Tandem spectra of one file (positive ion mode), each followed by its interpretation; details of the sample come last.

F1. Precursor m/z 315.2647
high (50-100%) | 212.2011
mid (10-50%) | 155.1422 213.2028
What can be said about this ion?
[M+H]+ of C17H34N2O3; best candidate, uncertain: 2-[3-(decanoylamino)propyl-dimethylazaniumyl]acetate, CCCCCCCCCC(=O)NCCC[N+](C)(C)CC(=O)[O-]. Estimated probability 0.54. Elutes at 5.5 min.
Peaks: 212.2011 C13H26NO+ | 155.1422 C10H19O+
Structure candidates for C17H34N2O3 [M+H]+, most likely first: 2-[3-(decanoylamino)propyl-dimethylazaniumyl]acetate, CCCCCCCCCC(=O)NCCC[N+](C)(C)CC(=O)[O-] (54%) | not listed (46%)

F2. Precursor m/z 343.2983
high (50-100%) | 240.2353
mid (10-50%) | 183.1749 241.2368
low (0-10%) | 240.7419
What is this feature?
The ion is C19H39N2O3+. This ion alone may not settle the call. Some main peaks are unassigned, so the spectrum may be mixed. Elutes at 6.3 min.

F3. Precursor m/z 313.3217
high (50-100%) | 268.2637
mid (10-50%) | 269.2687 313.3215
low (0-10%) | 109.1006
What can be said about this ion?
[M+H]+ of C19H40N2O; probably N-[3-(dimethylamino)propyl]tetradecanamide, CCCCCCCCCCCCCC(=O)NCCCN(C)C or a near isomer. Class: Fatty Acyls. Estimated probability 0.81. Elutes at 7.1 min.
Peaks: 313.3215 precursor | 268.2637 C17H34NO+ loss of C2H7N | 109.1006 C8H13+
Structure candidates for C19H40N2O [M+H]+, most likely first: N-[3-(dimethylamino)propyl]tetradecanamide, CCCCCCCCCCCCCC(=O)NCCCN(C)C (81%) | not listed (19%)

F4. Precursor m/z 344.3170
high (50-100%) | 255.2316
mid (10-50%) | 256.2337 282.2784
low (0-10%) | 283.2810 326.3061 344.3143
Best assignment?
Tentative composition C20H42NO3+. Estimated probability 0.74. Elutes at 7.6 min.
Peaks: 344.3143 precursor | 326.3061 C20H40NO2+ loss of H2O | 282.2784 C18H36NO+ loss of C2H6O2 | 255.2316 C16H31O2+ loss of C4H11NO

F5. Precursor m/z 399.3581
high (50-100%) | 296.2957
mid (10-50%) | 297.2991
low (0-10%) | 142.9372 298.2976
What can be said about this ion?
[M+H]+ of C23H46N2O3; probably pendecamaine, CCCCCCCCCCCCCCCC(=O)NCCC[N+](C)(C)CC(=O)[O-] or a near isomer. Class: Carboxylic acids and derivatives. Estimated probability 0.80. Elutes at 7.9 min.
Peaks: 296.2957 C19H38NO+
Structure candidates for C23H46N2O3 [M+H]+, most likely first: pendecamaine, CCCCCCCCCCCCCCCC(=O)NCCC[N+](C)(C)CC(=O)[O-] (80%) | not listed (20%)

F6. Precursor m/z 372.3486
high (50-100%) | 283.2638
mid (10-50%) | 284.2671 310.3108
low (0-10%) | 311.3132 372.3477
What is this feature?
Ion C22H46NO3+, likely [M+H]+ of C22H45NO3; structure open. Estimated probability 0.82. Elutes at 8.3 min.
Peaks: 372.3477 precursor | 310.3108 C20H40NO+ loss of C2H6O2 | 283.2638 C18H35O2+ loss of C4H11NO
Structure candidates for C22H46NO3 [M]+, most likely first: 2-hexadecanoyloxyethyl-(2-hydroxyethyl)-dimethylazanium, CCCCCCCCCCCCCCCC(=O)OCC[N+](C)(C)CCO (11%) | not listed (89%)

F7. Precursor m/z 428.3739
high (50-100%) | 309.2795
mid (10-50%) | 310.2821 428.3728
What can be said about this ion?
Tentatively CCCCCCCCC=CCCCCCCCC(=O)OCC[N+](C)(CCO)CCO or a related isomer (C25H50NO4, [M]+). Estimated probability 0.59. Elutes at 8.3 min.
Peaks: 428.3728 precursor | 309.2795 C20H37O2+
Structure candidates for C25H50NO4 [M]+, most likely first: CCCCCCCCC=CCCCCCCCC(=O)OCC[N+](C)(CCO)CCO (59%) | not listed (41%)

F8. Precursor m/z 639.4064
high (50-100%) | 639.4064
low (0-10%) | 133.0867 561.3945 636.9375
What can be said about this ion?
Tentative composition C33H60NaO10+. Elutes at 8.4 min.

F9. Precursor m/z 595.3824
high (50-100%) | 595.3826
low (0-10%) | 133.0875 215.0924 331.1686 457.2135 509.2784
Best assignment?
Tentative composition C33H55O9+. This scan alone may not settle the call. Estimated probability 0.81. Elutes at 8.5 min.
Peaks: 595.3826 precursor | 509.2784 C27H41O9+ loss of C6H14 | 215.0924 C10H15O5+

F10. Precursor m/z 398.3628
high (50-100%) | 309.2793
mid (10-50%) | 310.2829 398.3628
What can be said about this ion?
Tentatively CCCCCCCCC=CCCCCCCCC(=O)OCC[N+](C)(C)CCO or a related isomer (C24H48NO3, [M]+). Class: Fatty Acyls. Estimated probability 0.58. Elutes at 8.5 min.
Peaks: 398.3628 precursor | 309.2793 C20H37O2+ loss of C4H11NO
Structure candidates for C24H48NO3 [M]+, most likely first: CCCCCCCCC=CCCCCCCCC(=O)OCC[N+](C)(C)CCO (58%) | not listed (42%)

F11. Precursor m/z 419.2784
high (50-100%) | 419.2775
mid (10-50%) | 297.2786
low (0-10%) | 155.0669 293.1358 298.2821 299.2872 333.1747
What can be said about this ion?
Tentative composition C23H40NaO5+. This ion alone may not settle the call. Estimated probability 0.73. Elutes at 8.6 min.
Peaks: 419.2775 precursor | 297.2786 C19H37O2+ | 293.1358 C14H22NaO5+ | 155.0669 C6H12NaO3+

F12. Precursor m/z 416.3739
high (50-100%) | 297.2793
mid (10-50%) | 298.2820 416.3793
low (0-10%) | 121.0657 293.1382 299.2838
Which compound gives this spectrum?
Tentative composition C24H50NO4+. Estimated probability 0.75. Elutes at 8.6 min.
Peaks: 297.2793 C19H37O2+ | 121.0657 C8H9O+
Structure candidates for C24H50NO4 [M]+, most likely first: CCCCCCCCCCCCCCCCC(=O)OCC[N+](C)(CCO)CCO (in silico) (11%) | not listed (89%)

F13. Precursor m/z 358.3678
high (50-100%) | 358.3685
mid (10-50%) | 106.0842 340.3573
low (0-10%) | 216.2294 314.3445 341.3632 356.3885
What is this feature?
The ion is C22H48NO2+. Elutes at 8.6 min.

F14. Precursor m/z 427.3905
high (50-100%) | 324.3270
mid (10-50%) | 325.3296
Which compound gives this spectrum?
Tentatively carboxymethyl-dimethyl-[3-(octadecanoylamino)propyl]azanium, CCCCCCCCCCCCCCCCCC(=O)NCCC[N+](C)(C)CC(=O)[O-] or a related isomer (C25H50N2O3, [M+H]+). Estimated probability 0.69. Elutes at 8.7 min.
Peaks: 324.3270 C21H42NO+
Structure candidates for C25H50N2O3 [M+H]+, most likely first: carboxymethyl-dimethyl-[3-(octadecanoylamino)propyl]azanium, CCCCCCCCCCCCCCCCCC(=O)NCCC[N+](C)(C)CC(=O)[O-] (69%) | CC(C)CCCCCCCCCCCCCCC(=O)NCCC[N+](C)(C)CC(=O)[O-] (6%) | not listed (25%)

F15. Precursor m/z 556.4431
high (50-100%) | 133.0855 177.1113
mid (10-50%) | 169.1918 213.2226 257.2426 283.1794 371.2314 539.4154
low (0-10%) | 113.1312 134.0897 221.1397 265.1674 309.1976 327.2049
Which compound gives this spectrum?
Tentatively Octaethylene glycol monododecyl ether, CCCCCCCCCCCCOCCOCCOCCOCCOCCOCCOCCOCCO or a related isomer (C28H58O9, [M+NH4]+). Class: Organooxygen compounds. Estimated probability 0.59. Elutes at 8.7 min.
Peaks: 539.4154 C28H59O9+ loss of NH3 | 371.2314 C16H35O9+ | 327.2049 C14H31O8+ | 221.1397 C10H21O5+ | 213.2226 C14H29O+ | 113.1312 C8H17+
Structure candidates for C28H58O9 [M+NH4]+, most likely first: Octaethylene glycol monododecyl ether, CCCCCCCCCCCCOCCOCCOCCOCCOCCOCCOCCOCCO (59%) | not listed (41%)

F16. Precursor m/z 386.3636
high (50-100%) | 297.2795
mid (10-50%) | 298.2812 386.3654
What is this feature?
Tentative composition C23H48NO3+. This scan alone may not settle the call. Estimated probability 0.89. Elutes at 8.8 min.
Peaks: 386.3654 precursor | 297.2795 C19H37O2+ loss of C4H11NO

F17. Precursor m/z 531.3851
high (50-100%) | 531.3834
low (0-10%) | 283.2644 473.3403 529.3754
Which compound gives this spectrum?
Ion C27H56NaO8+, likely [M+Na]+ of C27H56O8; structure open. Class: Organooxygen compounds. This ion alone may not settle the call. Estimated probability 0.89. Elutes at 8.8 min.
Peaks: 531.3834 precursor | 473.3403 C24H50NaO7+ loss of C3H6O | 283.2644 C18H35O2+

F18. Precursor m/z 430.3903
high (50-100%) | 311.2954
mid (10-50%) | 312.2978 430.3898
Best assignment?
Tentatively bis(2-hydroxyethyl)-methyl-(2-octadecanoyloxyethyl)azanium, CCCCCCCCCCCCCCCCCC(=O)OCC[N+](C)(CCO)CCO or a related isomer (C25H52NO4, [M]+). Estimated probability 0.62. Elutes at 9.0 min.
Peaks: 430.3898 precursor | 311.2954 C20H39O2+
Structure candidates, most likely first: bis(2-hydroxyethyl)-methyl-(2-octadecanoyloxyethyl)azanium, CCCCCCCCCCCCCCCCCC(=O)OCC[N+](C)(CCO)CCO as [M]+ (62%) | 2-(2-prop-2-enoxyethoxy)ethyl octadecanoate, C=CCOCCOCCOC(=O)CCCCCCCCCCCCCCCCC as [M+NH4]+ (4%) | 2-[2-[2-(methylamino)ethoxy]ethoxy]ethyl octadecanoate, CCCCCCCCCCCCCCCCCC(=O)OCCOCCOCCNC as [M+H]+ (3%) | not listed (31%)

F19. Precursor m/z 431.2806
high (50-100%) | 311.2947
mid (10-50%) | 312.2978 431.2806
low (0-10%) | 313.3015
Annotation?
Tentative composition C26H39O5+. This scan alone may not settle the call. Elutes at 9.0 min.

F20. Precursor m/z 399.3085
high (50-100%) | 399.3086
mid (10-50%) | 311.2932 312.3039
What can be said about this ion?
Tentatively 2-[2-[2-(2-tridecan-7-yloxyethoxy)ethoxy]ethoxy]ethanol, CCCCCCC(CCCCCC)OCCOCCOCCOCCO or a related isomer (C21H44O5, [M+Na]+). Class: Organooxygen compounds. This ion alone may not settle the call. Estimated probability 0.51. Elutes at 9.0 min.
Peaks: 399.3086 precursor | 311.2932 C20H39O2+ loss of CH5NaO3

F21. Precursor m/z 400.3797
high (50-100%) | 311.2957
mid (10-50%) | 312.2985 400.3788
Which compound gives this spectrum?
Tentatively 2-hydroxyethyl-dimethyl-(2-octadecanoyloxyethyl)azanium, CCCCCCCCCCCCCCCCCC(=O)OCC[N+](C)(C)CCO or a related isomer (C24H50NO3, [M]+). Estimated probability 0.59. Elutes at 9.1 min.
Peaks: 400.3788 precursor | 311.2957 C20H39O2+ loss of C4H11NO
Structure candidates for C24H50NO3 [M]+, most likely first: 2-hydroxyethyl-dimethyl-(2-octadecanoyloxyethyl)azanium, CCCCCCCCCCCCCCCCCC(=O)OCC[N+](C)(C)CCO (59%) | not listed (41%)

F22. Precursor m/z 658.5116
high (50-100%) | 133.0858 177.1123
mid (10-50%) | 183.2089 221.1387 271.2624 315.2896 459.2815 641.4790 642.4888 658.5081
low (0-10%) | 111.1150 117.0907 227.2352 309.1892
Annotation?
Tentatively C13-Alcohol-10-ethoxylate, CCCCCCCCCCCCCOCCOCCOCCOCCOCCOCCOCCOCCOCCOCCO or a related isomer (C33H68O11, [M+NH4]+). Class: Organooxygen compounds. Estimated probability 0.52. Elutes at 9.1 min.
Peaks: 658.5081 precursor | 641.4790 C33H69O11+ loss of NH3 | 459.2815 C20H43O11+ | 315.2896 C19H39O3+ | 309.1892 C14H29O7+ | 271.2624 C17H35O2+ | 227.2352 C15H31O+ | 221.1387 C10H21O5+ | 183.2089 C13H27+ | 117.0907 C6H13O2+ | 111.1150 C8H15+
Structure candidates for C33H68O11 [M+NH4]+, most likely first: C13-Alcohol-10-ethoxylate, CCCCCCCCCCCCCOCCOCCOCCOCCOCCOCCOCCOCCOCCOCCO (41%) | CC(C)CCCCCCCCCCOCCOCCOCCOCCOCCOCCOCCOCCOCCOCCO (4%) | not listed (55%)

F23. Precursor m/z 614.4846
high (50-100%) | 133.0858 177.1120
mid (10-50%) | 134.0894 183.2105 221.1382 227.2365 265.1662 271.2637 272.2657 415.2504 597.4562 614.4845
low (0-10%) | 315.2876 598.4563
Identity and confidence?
Tentatively CCCCCCCCCCCCCOCCOCCOCCOCCOCCOCCOCCOCCOCCO or a related isomer (C31H64O10, [M+NH4]+). Class: Organooxygen compounds. Estimated probability 0.51. Elutes at 9.1 min.
Peaks: 614.4845 precursor | 598.4563 C30H64NO10+ loss of CH4 | 597.4562 C31H65O10+ loss of NH3 | 415.2504 C18H39O10+ | 315.2876 C19H39O3+ | 271.2637 C17H35O2+ | 265.1662 C12H25O6+ | 227.2365 C15H31O+ | 221.1382 C10H21O5+ | 183.2105 C13H27+
Structure candidates for C31H64O10 [M+NH4]+, most likely first: CCCCCCCCCCCCCOCCOCCOCCOCCOCCOCCOCCOCCOCCO (37%) | CC(C)CCCCCCCCCCOCCOCCOCCOCCOCCOCCOCCOCCOCCO (6%) | CCCCCCCCCCC(C)COCCOCCOCCOCCOCCOCCOCCOCCOCCO (4%) | not listed (53%)

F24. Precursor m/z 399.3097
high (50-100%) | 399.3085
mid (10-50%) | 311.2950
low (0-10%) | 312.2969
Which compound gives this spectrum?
Tentatively 2-[2-[2-(2-tridecan-7-yloxyethoxy)ethoxy]ethoxy]ethanol, CCCCCCC(CCCCCC)OCCOCCOCCOCCO or a related isomer (C21H44O5, [M+Na]+). Class: Organooxygen compounds. This ion alone may not settle the call. Estimated probability 0.52. Elutes at 9.2 min.
Peaks: 399.3085 precursor | 311.2950 C20H39O2+ loss of CH5NaO3

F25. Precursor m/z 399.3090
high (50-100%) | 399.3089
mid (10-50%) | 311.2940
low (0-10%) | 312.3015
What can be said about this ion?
Tentatively 2-[2-[2-(2-tridecan-7-yloxyethoxy)ethoxy]ethoxy]ethanol, CCCCCCC(CCCCCC)OCCOCCOCCOCCO or a related isomer (C21H44O5, [M+Na]+). Class: Organooxygen compounds. This ion alone may not settle the call. Estimated probability 0.52. Elutes at 9.3 min.
Peaks: 399.3089 precursor | 311.2940 C20H39O2+ loss of CH5NaO3

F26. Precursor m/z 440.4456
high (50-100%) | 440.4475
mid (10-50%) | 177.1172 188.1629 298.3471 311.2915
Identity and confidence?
Tentative composition C28H58NO2+. Estimated probability 0.55. Elutes at 9.4 min.
Peaks: 440.4475 precursor | 311.2915 C20H39O2+ | 298.3471 C20H44N+ | 188.1629 C10H22NO2+

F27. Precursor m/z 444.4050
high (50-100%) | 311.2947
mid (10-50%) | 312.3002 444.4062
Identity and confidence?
Tentative composition C26H54NO4+. This scan alone may not settle the call. Estimated probability 0.82. Elutes at 9.4 min.
Peaks: 444.4062 precursor | 311.2947 C20H39O2+

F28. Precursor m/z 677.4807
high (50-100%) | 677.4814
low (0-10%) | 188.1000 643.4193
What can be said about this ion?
The ion is C34H70NaO11+. This ion alone may not settle the call. Elutes at 9.6 min.

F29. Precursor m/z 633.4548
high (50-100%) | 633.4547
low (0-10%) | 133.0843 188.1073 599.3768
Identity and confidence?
The ion is C32H66NaO10+. This ion alone may not settle the call. Elutes at 9.6 min.

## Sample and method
Species named by the depositors: Homo sapiens
Acquired on: maXis
Material: child mattress dust
Health: no asthma
Study: Mattress Dust
